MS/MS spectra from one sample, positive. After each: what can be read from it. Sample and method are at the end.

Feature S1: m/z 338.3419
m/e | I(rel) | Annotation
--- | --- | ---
338.3418 | 1.000 | C22H44NO+ (precursor)
83.0855 | 0.604 | C6H11+
97.1011 | 0.560 | C7H13+
69.0699 | 0.481 | C5H9+
95.0855 | 0.402 | C7H11+
321.3154 | 0.364 | C22H41O+ (NH3 lost)
109.1011 | 0.353 | C8H13+
57.0699 | 0.323 | C4H9+
71.0855 | 0.315 | C5H11+
81.0699 | 0.298 | C6H9+
303.3046 | 0.280 | C22H39+ (H2O + NH3 lost)
202.0777 | 0.264 | 
111.1168 | 0.255 | C8H15+
121.1011 | 0.224 | 
135.1168 | 0.219 | C10H15+
114.0913 | 0.215 | C6H12NO+
149.1325 | 0.207 | C11H17+
97.0648 | 0.195 | C6H9O+
100.0756 | 0.182 | C5H10NO+
111.0804 | 0.171 | C7H11O+
123.1168 | 0.171 | 
85.1012 | 0.167 | C6H13+
55.0543 | 0.161 | C4H7+
107.0854 | 0.146 | C8H11+
128.1070 | 0.139 | C7H14NO+
67.0542 | 0.118 | C5H7+
125.0960 | 0.117 | C8H13O+
139.1117 | 0.111 | C9H15O+
163.1481 | 0.110 | C12H19+
93.0698 | 0.099 | C7H9+
125.1324 | 0.092 | C9H17+
137.1324 | 0.088 | C10H17+
151.1480 | 0.081 | C11H19+
321.2790 | 0.081 | 
86.0600 | 0.080 | C4H8NO+
142.1227 | 0.077 | C8H16NO+
Identity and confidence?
C22H44NO+; most likely C22H43NO as [M+H]+. No structure assigned. Class: Fatty Acyls. It comes off at 10.6 min.

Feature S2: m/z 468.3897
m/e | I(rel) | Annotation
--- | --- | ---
89.0597 | 1.000 | 
133.0859 | 0.498 | 
57.0699 | 0.270 | C4H9+
71.0855 | 0.240 | C5H11+
451.3631 | 0.197 | C24H51O7+ (NH3 lost)
85.1012 | 0.191 | C6H13+
177.1122 | 0.150 | 
202.0777 | 0.135 | 
283.1753 | 0.116 | C12H27O7+
257.2476 | 0.057 | C16H33O2+
73.0648 | 0.055 | C4H9O+
What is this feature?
[M+NH4]+ of C24H50O7; a weak lead is Hexaethylene glycol monododecyl ether, CCCCCCCCCCCCOCCOCCOCCOCCOCCOCCO or something close to it. Class: Organooxygen compounds. It comes off at 10.7 min.
Chance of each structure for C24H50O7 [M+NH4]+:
Hexaethylene glycol monododecyl ether, CCCCCCCCCCCCOCCOCCOCCOCCOCCOCCO 0.57
not listed 0.43

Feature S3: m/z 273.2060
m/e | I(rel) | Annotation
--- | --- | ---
202.0777 | 1.000 | 
111.0440 | 0.815 | C6H7O2+
121.1011 | 0.649 | 
109.0648 | 0.643 | C7H9O+
113.0597 | 0.631 | C6H9O2+
169.0860 | 0.612 | 
101.0596 | 0.593 | C5H9O2+
123.0804 | 0.537 | 
239.1277 | 0.505 | 
97.0647 | 0.501 | C6H9O+
95.0854 | 0.494 | C7H11+
109.1011 | 0.493 | C8H13+
111.0804 | 0.447 | C7H11O+
107.0855 | 0.402 | C8H11+
81.0699 | 0.402 | C6H9+
123.1167 | 0.384 | 
193.1223 | 0.348 | C12H17O2+ (C3H12O2 lost)
139.1118 | 0.337 | C9H15O+
168.1100 | 0.315 | 
119.0854 | 0.311 | C9H11+
127.0753 | 0.301 | C7H11O2+
69.0698 | 0.297 | C5H9+
167.1068 | 0.278 | 
83.0855 | 0.274 | C6H11+
137.0961 | 0.274 | 
221.1172 | 0.273 | 
147.1168 | 0.262 | C11H15+
93.0698 | 0.253 | C7H9+
99.0440 | 0.238 | C5H7O2+
211.1329 | 0.236 | C12H19O3+ (C3H10O lost)
175.1116 | 0.229 | C12H15O+ (C3H14O3 lost)
159.1167 | 0.227 | C12H15+
255.1742 | 0.212 | 
177.1636 | 0.210 | C13H21+ (C2H8O4 lost)
135.1168 | 0.209 | C10H15+
125.0959 | 0.208 | C8H13O+
Annotation?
C15H29O4+; most likely C15H28O4 as [M+H]+. No structure assigned. It comes off at 10.7 min.

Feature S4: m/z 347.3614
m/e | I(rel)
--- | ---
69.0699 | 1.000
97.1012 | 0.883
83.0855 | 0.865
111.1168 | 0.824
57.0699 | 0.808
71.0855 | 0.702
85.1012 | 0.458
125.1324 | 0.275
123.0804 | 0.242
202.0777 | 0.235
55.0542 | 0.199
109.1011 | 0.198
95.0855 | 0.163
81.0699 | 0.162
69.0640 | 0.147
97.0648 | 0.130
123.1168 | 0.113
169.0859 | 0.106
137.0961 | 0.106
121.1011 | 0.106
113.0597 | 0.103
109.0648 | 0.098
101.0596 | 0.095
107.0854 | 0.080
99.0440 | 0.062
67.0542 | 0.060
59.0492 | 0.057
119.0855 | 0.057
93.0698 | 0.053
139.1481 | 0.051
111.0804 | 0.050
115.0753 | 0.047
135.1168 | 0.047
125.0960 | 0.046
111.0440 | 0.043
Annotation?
By mass alone: 139.1481 C10H19+, 125.1324 C9H17+, 119.0855 C9H11+, 113.0597 C6H9O2+, 111.1168 C8H15+, 111.0804 C7H11O+, 109.1011 C8H13+, 109.0648 C7H9O+, 107.0854 C8H11+, 101.0596 C5H9O2+, 99.0440 C5H7O2+, 97.1012 C7H13+, 97.0648 C6H9O+, 95.0855 C7H11+, 93.0698 C7H9+, 85.1012 C6H13+, 83.0855 C6H11+, 81.0699 C6H9+, 71.0855 C5H11+, 69.0699 C5H9+, 67.0542 C5H7+, 59.0492 C3H7O+, 57.0699 C4H9+, 55.0542 C4H7+. It comes off at 10.7 min.

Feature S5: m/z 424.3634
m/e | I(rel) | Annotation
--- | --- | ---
89.0597 | 1.000 | 
133.0859 | 0.504 | 
57.0699 | 0.290 | C4H9+
407.3368 | 0.284 | C22H47O6+ (NH3 lost)
71.0855 | 0.253 | C5H11+
85.1012 | 0.194 | C6H13+
239.1489 | 0.166 | C10H23O6+
202.0777 | 0.115 | 
177.1121 | 0.102 | 
73.0648 | 0.050 | C4H9O+
151.0964 | 0.047 | C6H15O4+
130.0862 | 0.043 | 
257.2474 | 0.042 | 
Annotation?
Likely Laureth-5, CCCCCCCCCCCCOCCOCCOCCOCCOCCO or a close isomer (C22H46O6, [M+NH4]+). Class: Organooxygen compounds. It comes off at 10.7 min.
Chance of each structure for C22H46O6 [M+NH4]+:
Laureth-5, CCCCCCCCCCCCOCCOCCOCCOCCOCCO 0.80
not listed 0.20

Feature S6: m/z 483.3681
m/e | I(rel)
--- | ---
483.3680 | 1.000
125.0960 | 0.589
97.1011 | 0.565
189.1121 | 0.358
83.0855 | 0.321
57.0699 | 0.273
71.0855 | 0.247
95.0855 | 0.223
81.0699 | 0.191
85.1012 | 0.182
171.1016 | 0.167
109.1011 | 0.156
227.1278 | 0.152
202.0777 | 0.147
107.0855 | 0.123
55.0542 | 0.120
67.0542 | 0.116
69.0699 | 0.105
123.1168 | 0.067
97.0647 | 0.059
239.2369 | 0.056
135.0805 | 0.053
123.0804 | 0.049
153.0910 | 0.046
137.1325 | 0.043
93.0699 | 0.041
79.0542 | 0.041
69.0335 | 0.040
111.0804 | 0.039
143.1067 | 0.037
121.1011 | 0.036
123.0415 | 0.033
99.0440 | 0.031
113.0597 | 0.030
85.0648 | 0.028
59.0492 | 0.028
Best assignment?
Formula candidates: C28H51O6+ 0.89. The first would be C28H50O6 as [M+H]+. Under C28H51O6+: assigned ions: 239.2369 C16H31O+, 227.1278 C12H19O4+, 189.1121 C9H17O4+, 171.1016 C9H15O3+, 153.0910 C9H13O2+, 143.1067 C8H15O2+, 137.1325 C10H17+, 135.0805 C9H11O+, 125.0960 C8H13O+, 113.0597 C6H9O2+, 111.0804 C7H11O+, 109.1011 C8H13+, 107.0855 C8H11+, 99.0440 C5H7O2+, 97.1011 C7H13+, 97.0647 C6H9O+, 95.0855 C7H11+, 93.0699 C7H9+, 85.1012 C6H13+, 85.0648 C5H9O+, 83.0855 C6H11+, 81.0699 C6H9+, 79.0542 C6H7+, 71.0855 C5H11+, 69.0699 C5H9+, 69.0335 C4H5O+, 67.0542 C5H7+, 59.0492 C3H7O+, 57.0699 C4H9+, 55.0542 C4H7+. It comes off at 10.7 min.

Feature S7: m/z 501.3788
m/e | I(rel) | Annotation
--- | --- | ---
202.0777 | 1.000 | 
123.0416 | 0.651 | 
109.1012 | 0.628 | C8H13+
123.0804 | 0.549 | 
97.0648 | 0.544 | C6H9O+
95.0855 | 0.461 | C7H11+
255.1206 | 0.396 | 
181.0835 | 0.366 | 
197.0784 | 0.334 | 
69.0699 | 0.310 | C5H9+
227.1279 | 0.297 | C12H19O4+
83.0856 | 0.285 | C6H11+
123.1168 | 0.275 | 
99.0440 | 0.274 | C5H7O2+
125.0961 | 0.270 | C8H13O+
121.1012 | 0.248 | 
137.0573 | 0.247 | 
81.0699 | 0.240 | C6H9+
101.0596 | 0.230 | C5H9O2+
237.1098 | 0.229 | 
313.2741 | 0.212 | C19H37O3+
113.0596 | 0.203 | C6H9O2+
107.0855 | 0.193 | C8H11+
97.1011 | 0.191 | C7H13+
195.0990 | 0.188 | 
109.0647 | 0.182 | C7H9O+
245.1386 | 0.178 | C12H21O5+
115.0753 | 0.175 | C6H11O2+
111.0803 | 0.172 | C7H11O+
483.3675 | 0.161 | C28H51O6+ (H2O lost)
67.0543 | 0.161 | C5H7+
137.0961 | 0.154 | 
295.1519 | 0.149 | 
71.0492 | 0.147 | C4H7O+
59.0493 | 0.139 | C3H7O+
183.0629 | 0.139 | 
What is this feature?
Composition C28H53O7+; not identified further. Class: Glycerolipids. This scan alone may not settle the call. It comes off at 10.7 min.

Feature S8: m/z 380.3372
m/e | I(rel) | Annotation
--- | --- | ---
89.0597 | 1.000 | 
133.0859 | 0.399 | 
363.3107 | 0.395 | C20H43O5+ (NH3 lost)
195.1227 | 0.327 | C8H19O5+
57.0699 | 0.259 | C4H9+
71.0855 | 0.241 | C5H11+
85.1012 | 0.182 | C6H13+
202.0777 | 0.158 | 
177.1122 | 0.097 | 
107.0702 | 0.061 | C4H11O3+
151.0965 | 0.054 | C6H15O4+
130.0862 | 0.046 | 
59.0491 | 0.046 | C3H7O+
97.0648 | 0.043 | C6H9O+
Best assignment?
[M+NH4]+ of C20H42O5; a weak lead is 3,6,9,12-Tetraoxatetracosan-1-ol, CCCCCCCCCCCCOCCOCCOCCOCCO or something close to it. Class: Organooxygen compounds. It comes off at 10.7 min.
Chance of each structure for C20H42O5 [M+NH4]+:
3,6,9,12-Tetraoxatetracosan-1-ol, CCCCCCCCCCCCOCCOCCOCCOCCO 0.68
2-[2-[2-[2-(3-methylundecoxy)ethoxy]ethoxy]ethoxy]ethanol, CCCCCCCCC(C)CCOCCOCCOCCOCCO 0.06
not listed 0.26

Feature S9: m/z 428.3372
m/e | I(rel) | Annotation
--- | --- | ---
95.0855 | 1.000 | C7H11+
319.2996 | 0.985 | C22H39O+
359.0286 | 0.933 | 
109.1011 | 0.877 | C8H13+
83.0855 | 0.754 | C6H11+
81.0699 | 0.719 | C6H9+
69.0699 | 0.698 | C5H9+
123.1168 | 0.632 | 
336.3261 | 0.622 | C22H42NO+ (C2H4O4 lost)
97.0648 | 0.604 | C6H9O+
97.1012 | 0.599 | C7H13+
202.0777 | 0.597 | 
123.0804 | 0.456 | 
121.1011 | 0.448 | 
113.0597 | 0.437 | C6H9O2+
114.0733 | 0.351 | 
91.0574 | 0.339 | 
111.1168 | 0.336 | C8H15+
301.2890 | 0.332 | C22H37+
67.0542 | 0.329 | C5H7+
107.0855 | 0.327 | C8H11+
73.0468 | 0.325 | 
57.0699 | 0.315 | C4H9+
135.1168 | 0.306 | C10H15+
99.0440 | 0.286 | C5H7O2+
111.0804 | 0.274 | C7H11O+
101.0597 | 0.272 | C5H9O2+
137.1325 | 0.268 | C10H17+
167.0554 | 0.258 | 
71.0855 | 0.253 | C5H11+
311.2946 | 0.251 | C20H39O2+
55.0543 | 0.237 | C4H7+
137.0961 | 0.222 | 
149.1325 | 0.217 | C11H17+
123.0416 | 0.201 | 
147.1168 | 0.201 | C11H15+
What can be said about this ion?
Tentative composition C24H46NO5+. It comes off at 10.7 min.

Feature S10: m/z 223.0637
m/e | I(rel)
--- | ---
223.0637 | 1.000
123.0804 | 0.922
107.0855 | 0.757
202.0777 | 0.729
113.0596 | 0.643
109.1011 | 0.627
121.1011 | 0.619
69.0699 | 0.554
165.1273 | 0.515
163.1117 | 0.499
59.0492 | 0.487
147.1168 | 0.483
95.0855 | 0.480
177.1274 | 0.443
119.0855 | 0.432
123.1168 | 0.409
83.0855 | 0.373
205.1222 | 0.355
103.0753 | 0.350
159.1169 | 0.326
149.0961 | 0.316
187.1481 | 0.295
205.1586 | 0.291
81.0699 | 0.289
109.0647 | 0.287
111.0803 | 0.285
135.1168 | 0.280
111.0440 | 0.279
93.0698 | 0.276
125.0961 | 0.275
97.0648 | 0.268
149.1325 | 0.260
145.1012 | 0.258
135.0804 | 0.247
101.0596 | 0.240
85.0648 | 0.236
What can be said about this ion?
By mass alone: 135.0804 C9H11O+, 125.0961 C8H13O+, 119.0855 C9H11+, 113.0596 C6H9O2+, 111.0803 C7H11O+, 109.0647 C7H9O+, 107.0855 C8H11+, 103.0753 C5H11O2+, 101.0596 C5H9O2+, 97.0648 C6H9O+, 95.0855 C7H11+, 93.0698 C7H9+, 85.0648 C5H9O+, 83.0855 C6H11+, 81.0699 C6H9+, 69.0699 C5H9+, 59.0492 C3H7O+. It comes off at 10.7 min.

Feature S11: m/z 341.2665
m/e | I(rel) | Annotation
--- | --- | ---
341.2663 | 1.000 | C18H38NaO4+ (precursor)
69.0699 | 0.526 | C5H9+
83.0855 | 0.497 | C6H11+
97.1012 | 0.452 | C7H13+
57.0699 | 0.415 | C4H9+
111.1168 | 0.409 | C8H15+
71.0855 | 0.361 | C5H11+
85.1012 | 0.241 | C6H13+
291.2319 | 0.176 | 
125.1325 | 0.136 | C9H17+
202.0777 | 0.120 | 
55.0543 | 0.099 | C4H7+
63.0263 | 0.069 | 
95.0855 | 0.066 | C7H11+
109.1011 | 0.065 | C8H13+
81.0699 | 0.059 | C6H9+
209.0785 | 0.059 | 
97.0648 | 0.056 | C6H9O+
113.0596 | 0.048 | C6H9O2+
137.0961 | 0.044 | 
183.0627 | 0.042 | 
123.0804 | 0.041 | 
121.1012 | 0.040 | 
109.0647 | 0.037 | C7H9O+
111.0805 | 0.036 | C7H11O+
263.2369 | 0.036 | C18H31O+ (H7NaO3 lost)
139.1481 | 0.034 | C10H19+
135.1168 | 0.034 | C10H15+
107.0855 | 0.032 | C8H11+
93.0699 | 0.031 | C7H9+
123.0417 | 0.029 | 
123.1168 | 0.028 | 
67.0542 | 0.026 | C5H7+
149.1325 | 0.025 | C11H17+
181.0835 | 0.024 | 
99.0441 | 0.023 | C5H7O2+
What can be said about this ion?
[M+Na]+ of C18H38O4; a weak lead is Triethylene Glycol Monododecyl Ether, CCCCCCCCCCCCOCCOCCOCCO or something close to it. Class: Organooxygen compounds. Another ion of the same compound would help confirm this. It comes off at 10.7 min.

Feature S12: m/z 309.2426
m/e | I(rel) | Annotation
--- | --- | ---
71.0855 | 1.000 | C5H11+
99.0804 | 0.983 | C6H11O+
277.2162 | 0.791 | C18H29O2+ (CH4O lost)
151.1118 | 0.439 | C10H15O+
179.1431 | 0.335 | C12H19O+
109.1011 | 0.325 | C8H13+
93.0699 | 0.301 | C7H9+
81.0699 | 0.297 | C6H9+
95.0855 | 0.284 | C7H11+
161.1325 | 0.272 | C12H17+
202.0777 | 0.267 | 
135.1168 | 0.226 | C10H15+
163.1118 | 0.221 | C11H15O+
107.0855 | 0.219 | C8H11+
121.1012 | 0.199 | 
67.0542 | 0.181 | C5H7+
69.0699 | 0.178 | C5H9+
83.0855 | 0.176 | C6H11+
79.0542 | 0.175 | C6H7+
105.0698 | 0.170 | C8H9+
147.1168 | 0.160 | C11H15+
149.1325 | 0.150 | C11H17+
133.1012 | 0.134 | C10H13+
309.2426 | 0.126 | C19H33O3+ (precursor)
91.0542 | 0.122 | C7H7+
123.0804 | 0.116 | 
241.1951 | 0.114 | C18H25+ (CH8O3 lost)
119.0855 | 0.113 | C9H11+
123.1168 | 0.106 | 
137.0961 | 0.101 | 
97.1012 | 0.100 | C7H13+
259.2055 | 0.099 | C18H27O+ (CH6O2 lost)
145.1011 | 0.091 | C11H13+
97.0648 | 0.089 | C6H9O+
55.0542 | 0.088 | C4H7+
171.1169 | 0.082 | 
Which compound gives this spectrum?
Tentatively the lipid FA 18:3;O methyl ester (C19H32O3, [M+H]+). It comes off at 10.8 min.

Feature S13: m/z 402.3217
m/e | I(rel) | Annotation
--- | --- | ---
321.2425 | 1.000 | C20H33O3+ (C2H11NO2 lost)
95.0855 | 0.803 | C7H11+
109.1012 | 0.712 | C8H13+
303.2319 | 0.649 | C20H31O2+ (C2H13NO3 lost)
307.2632 | 0.582 | C20H35O2+ (C2H9NO3 lost)
81.0699 | 0.455 | C6H9+
123.1168 | 0.424 | 
353.2688 | 0.423 | C21H37O4+ (CH7NO lost)
83.0855 | 0.346 | C6H11+
69.0699 | 0.310 | C5H9+
283.2632 | 0.309 | C18H35O2+
97.0648 | 0.283 | C6H9O+
202.0777 | 0.267 | 
121.1011 | 0.253 | 
97.1012 | 0.246 | C7H13+
275.2370 | 0.244 | C19H31O+
123.0804 | 0.208 | 
135.1168 | 0.179 | C10H15+
137.1325 | 0.176 | C10H17+
113.0597 | 0.169 | C6H9O2+
67.0543 | 0.167 | C5H7+
293.2476 | 0.166 | C19H33O2+
99.0440 | 0.146 | C5H7O2+
151.1482 | 0.144 | C11H19+
123.0416 | 0.144 | 
101.0597 | 0.142 | C5H9O2+
99.0804 | 0.142 | C6H11O+
107.0855 | 0.138 | C8H11+
137.0961 | 0.135 | 
149.1325 | 0.134 | C11H17+
111.1168 | 0.121 | C8H15+
111.0804 | 0.119 | C7H11O+
139.0754 | 0.115 | C8H11O2+
133.1011 | 0.114 | C10H13+
255.1203 | 0.112 | 
335.2580 | 0.107 | C21H35O3+ (CH9NO2 lost)
Annotation?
C22H44NO5+; most likely C22H40O5 as [M+NH4]+. No structure assigned. It comes off at 10.8 min.

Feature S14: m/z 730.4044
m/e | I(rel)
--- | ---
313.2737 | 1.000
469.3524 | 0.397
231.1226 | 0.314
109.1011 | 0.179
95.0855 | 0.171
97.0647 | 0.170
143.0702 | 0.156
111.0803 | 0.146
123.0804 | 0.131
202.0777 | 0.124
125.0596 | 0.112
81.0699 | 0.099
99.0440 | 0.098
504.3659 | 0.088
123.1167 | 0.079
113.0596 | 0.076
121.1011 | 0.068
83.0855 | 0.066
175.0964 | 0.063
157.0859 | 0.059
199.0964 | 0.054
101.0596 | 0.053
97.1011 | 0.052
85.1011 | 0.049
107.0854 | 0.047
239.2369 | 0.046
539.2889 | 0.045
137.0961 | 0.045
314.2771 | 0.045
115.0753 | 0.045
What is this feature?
By mass alone: 157.0859 C8H13O3+, 143.0702 C7H11O3+, 125.0596 C7H9O2+, 113.0596 C6H9O2+, 111.0803 C7H11O+, 109.1011 C8H13+, 101.0596 C5H9O2+, 99.0440 C5H7O2+, 97.1011 C7H13+, 97.0647 C6H9O+, 95.0855 C7H11+, 83.0855 C6H11+, 81.0699 C6H9+. It comes off at 10.8 min.

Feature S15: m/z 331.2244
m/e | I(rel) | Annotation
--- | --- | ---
331.2246 | 1.000 | C19H32NaO3+ (precursor)
109.1011 | 0.179 | C8H13+
169.0859 | 0.155 | C9H13O3+
121.1011 | 0.132 | 
97.0648 | 0.132 | C6H9O+
95.0855 | 0.131 | C7H11+
202.0777 | 0.120 | 
123.0804 | 0.117 | 
113.0596 | 0.113 | C6H9O2+
109.0647 | 0.110 | C7H9O+
101.0597 | 0.105 | C5H9O2+
149.1325 | 0.101 | C11H17+
107.0855 | 0.091 | C8H11+
81.0699 | 0.089 | C6H9+
123.1168 | 0.087 | 
69.0699 | 0.084 | C5H9+
83.0855 | 0.075 | C6H11+
119.0855 | 0.071 | C9H11+
111.0804 | 0.069 | C7H11O+
111.0440 | 0.068 | C6H7O2+
135.1168 | 0.062 | C10H15+
137.0960 | 0.051 | 
191.1794 | 0.050 | C14H23+
125.0961 | 0.049 | C8H13O+
99.0441 | 0.047 | C5H7O2+
93.0699 | 0.044 | C7H9+
57.0699 | 0.043 | C4H9+
85.0648 | 0.043 | C5H9O+
147.1168 | 0.042 | C11H15+
127.0753 | 0.040 | C7H11O2+
115.0753 | 0.039 | C6H11O2+
71.0855 | 0.039 | C5H11+
133.1011 | 0.039 | C10H13+
99.0804 | 0.038 | C6H11O+
67.0542 | 0.038 | C5H7+
167.1066 | 0.036 | C10H15O2+
Identity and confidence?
Tentative composition C19H32NaO3+. Another ion of the same compound would help confirm this. It comes off at 10.9 min.

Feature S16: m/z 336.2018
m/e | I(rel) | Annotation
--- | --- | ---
95.0855 | 1.000 | C7H11+
81.0699 | 0.878 | C6H9+
97.0648 | 0.630 | C6H9O+
109.1011 | 0.532 | C8H13+
319.2996 | 0.505 | 
101.0597 | 0.484 | C5H9O2+
69.0699 | 0.438 | C5H9+
67.0543 | 0.421 | C5H7+
115.0753 | 0.403 | C6H11O2+
83.0855 | 0.397 | C6H11+
202.0777 | 0.387 | 
123.0804 | 0.343 | 
97.1012 | 0.326 | C7H13+
123.1168 | 0.301 | 
99.0440 | 0.248 | C5H7O2+
301.2892 | 0.235 | 
121.1012 | 0.225 | 
57.0699 | 0.198 | C4H9+
96.0889 | 0.193 | 
55.0543 | 0.186 | C4H7+
135.1168 | 0.175 | C10H15+
109.0647 | 0.172 | C7H9O+
71.0855 | 0.171 | C5H11+
107.0855 | 0.169 | C8H11+
169.0859 | 0.159 | C9H13O3+
113.0597 | 0.151 | C6H9O2+
82.0732 | 0.149 | 
137.1324 | 0.149 | C10H17+
111.1168 | 0.146 | C8H15+
93.0699 | 0.135 | C7H9+
111.0440 | 0.131 | C6H7O2+
133.1012 | 0.129 | C10H13+
161.1325 | 0.124 | C12H17+
125.0596 | 0.120 | C7H9O2+
111.0805 | 0.118 | C7H11O+
137.0961 | 0.113 | 
What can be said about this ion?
C15H30NO7+; most likely C15H26O7 as [M+NH4]+. No structure assigned. It comes off at 10.9 min.

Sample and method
Source given for the study: environmental samples
Preparation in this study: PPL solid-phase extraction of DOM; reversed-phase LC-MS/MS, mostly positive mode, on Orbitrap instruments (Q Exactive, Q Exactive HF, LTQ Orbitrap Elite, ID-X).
Sample: method: laboratory 19; material: algae extract 45% in marine DOM; extract: PPL solid-phase extraction
Data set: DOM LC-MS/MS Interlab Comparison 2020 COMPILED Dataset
